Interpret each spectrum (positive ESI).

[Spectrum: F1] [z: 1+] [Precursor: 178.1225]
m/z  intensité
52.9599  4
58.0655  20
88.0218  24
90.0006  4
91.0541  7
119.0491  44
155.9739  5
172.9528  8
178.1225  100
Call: The ion is C11H16NO+. This scan alone may not settle the call. (p = 0.98). Retention 10 s.
Fragment ions: 178.1225 C11H16NO+ precursor | 119.0491 C8H7O+ (C3H9N lost) | 91.0541 C7H7+ (C4H9NO lost) | 58.0655 C3H8N+
Possible structures for C11H16NO [M]+ (probability): trimethyl(phenacyl)azanium, C[N+](C)(C)CC(=O)c1ccccc1 (0.35) | (2-formylphenyl)methyl-trimethylazanium, C[N+](C)(C)Cc1ccccc1C=O (0.21) | (3-formylphenyl)methyl-trimethylazanium, C[N+](C)(C)Cc1cccc(C=O)c1 (0.06) | [(E)-2-(4-hydroxyphenyl)ethenyl]-trimethylazanium, C[N+](C)(C)C=Cc1ccc(O)cc1 (0.05) | (4-formylphenyl)methyl-trimethylazanium, C[N+](C)(C)Cc1ccc(C=O)cc1 (0.03) | other (0.30)

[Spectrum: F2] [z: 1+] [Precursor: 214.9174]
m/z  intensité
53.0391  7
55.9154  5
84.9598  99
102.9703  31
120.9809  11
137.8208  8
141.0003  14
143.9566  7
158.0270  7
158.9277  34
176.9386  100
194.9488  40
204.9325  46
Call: Reads as inorganic or metal-containing ion. (p = 0.80). Retention 11 s.

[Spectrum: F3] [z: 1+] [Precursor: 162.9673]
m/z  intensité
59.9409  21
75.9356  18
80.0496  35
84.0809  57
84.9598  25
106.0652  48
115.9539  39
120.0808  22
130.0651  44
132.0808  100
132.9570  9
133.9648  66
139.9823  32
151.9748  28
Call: Reads as inorganic or metal-containing ion. This scan alone may not settle the call. (p = 0.78). Retention 15 s.

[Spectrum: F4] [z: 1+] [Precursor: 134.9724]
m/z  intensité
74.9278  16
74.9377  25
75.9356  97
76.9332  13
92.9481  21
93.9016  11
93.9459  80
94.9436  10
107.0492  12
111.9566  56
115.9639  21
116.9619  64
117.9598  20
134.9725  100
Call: Reads as inorganic or metal-containing ion. (p = 0.80). Retention 15 s.

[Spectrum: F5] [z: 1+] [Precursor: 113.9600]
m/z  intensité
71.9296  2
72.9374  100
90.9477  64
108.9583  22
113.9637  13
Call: Reads as inorganic or metal-containing ion. (p = 0.80). Retention 15 s.

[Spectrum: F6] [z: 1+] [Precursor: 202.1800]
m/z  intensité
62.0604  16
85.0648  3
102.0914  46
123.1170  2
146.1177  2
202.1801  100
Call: [M+H]+ of C11H23NO2, probably 4-Hydroxy-1-(2-hydroxyethyl)-2,2,6,6-tetramethylpiperidine, CC1(C)CC(O)CC(C)(C)N1CCO. Class: Piperidines. (p = 0.78). Retention 16 s.
Fragment ions: 202.1801 C11H24NO2+ precursor | 123.1170 C9H15+ (C2H9NO2 lost) | 102.0914 C5H12NO+ | 85.0648 C5H9O+ | 62.0604 C2H8NO+
Possible structures for C11H23NO2 [M+H]+ (probability): 4-Hydroxy-1-(2-hydroxyethyl)-2,2,6,6-tetramethylpiperidine, CC1(C)CC(O)CC(C)(C)N1CCO (0.78) | 1-(2-hydroxyethyl)-2,2,5,6-tetramethylpiperidin-4-ol, CC1C(O)CC(C)(C)N(CCO)C1C (0.04) | 1-(2-hydroxyethyl)-2,2,5,5-tetramethylpiperidin-4-ol, CC1(C)CN(CCO)C(C)(C)CC1O (0.04) | other (0.14)

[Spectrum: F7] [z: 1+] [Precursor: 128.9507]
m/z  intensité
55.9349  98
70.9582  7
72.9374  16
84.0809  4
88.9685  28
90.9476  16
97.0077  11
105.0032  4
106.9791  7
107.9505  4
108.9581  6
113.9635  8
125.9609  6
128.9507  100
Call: Reads as inorganic or metal-containing ion. (p = 0.80). Retention 16 s.

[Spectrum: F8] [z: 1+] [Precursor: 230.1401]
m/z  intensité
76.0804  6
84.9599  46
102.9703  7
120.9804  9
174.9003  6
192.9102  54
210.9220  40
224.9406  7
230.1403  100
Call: Reads as inorganic or metal-containing ion. This scan alone may not settle the call. (p = 0.78). Retention 17 s.

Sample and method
Acquired on: Q Exactive
Material: oleic acid
Run type: standard
Method: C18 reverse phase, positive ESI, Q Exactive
Study: ONR Primary Bile acids
Repository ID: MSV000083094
